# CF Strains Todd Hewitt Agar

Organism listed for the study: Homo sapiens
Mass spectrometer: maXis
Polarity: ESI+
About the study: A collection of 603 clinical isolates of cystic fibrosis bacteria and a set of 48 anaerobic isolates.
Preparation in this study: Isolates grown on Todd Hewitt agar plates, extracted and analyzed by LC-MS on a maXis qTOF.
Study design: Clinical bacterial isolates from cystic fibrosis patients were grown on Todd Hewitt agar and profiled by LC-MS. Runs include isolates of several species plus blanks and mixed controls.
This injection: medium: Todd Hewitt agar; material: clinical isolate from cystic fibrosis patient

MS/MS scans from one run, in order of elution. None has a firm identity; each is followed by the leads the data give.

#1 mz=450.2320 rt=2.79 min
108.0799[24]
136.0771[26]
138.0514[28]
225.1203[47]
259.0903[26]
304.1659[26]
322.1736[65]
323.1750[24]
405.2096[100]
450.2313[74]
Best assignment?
Losses from the precursor: CH3NO to 405.2096.

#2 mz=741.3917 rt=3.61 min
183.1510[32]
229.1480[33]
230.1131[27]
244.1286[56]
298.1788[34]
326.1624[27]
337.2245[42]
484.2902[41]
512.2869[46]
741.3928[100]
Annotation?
Tentative composition C36H53N8O9+. This scan alone may not settle the call.
Possible structures for C36H52N8O9 [M+H]+ (probability): CCC(C)C(NC(=O)C1CCCN1C(=O)CNC(=O)C1CCCN1C(=O)C(N)Cc1ccccc1)C(=O)N1CCCC1C(=O)NC(CC(N)=O)C(=O)O (0.23) | something else (0.77)

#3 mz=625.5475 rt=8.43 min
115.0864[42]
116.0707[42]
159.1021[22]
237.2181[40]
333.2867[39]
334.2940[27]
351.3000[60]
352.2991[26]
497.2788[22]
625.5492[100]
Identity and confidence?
Small ions: 116.0707 C5H10NO2+, 115.0864 C5H11N2O+.

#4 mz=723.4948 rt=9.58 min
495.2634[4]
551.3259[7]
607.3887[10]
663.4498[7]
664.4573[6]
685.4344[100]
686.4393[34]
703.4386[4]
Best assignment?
Tentative composition C39H73NaO8P+. Another ion of the same compound would help confirm this. Some main peaks are unassigned, so the spectrum may be mixed.
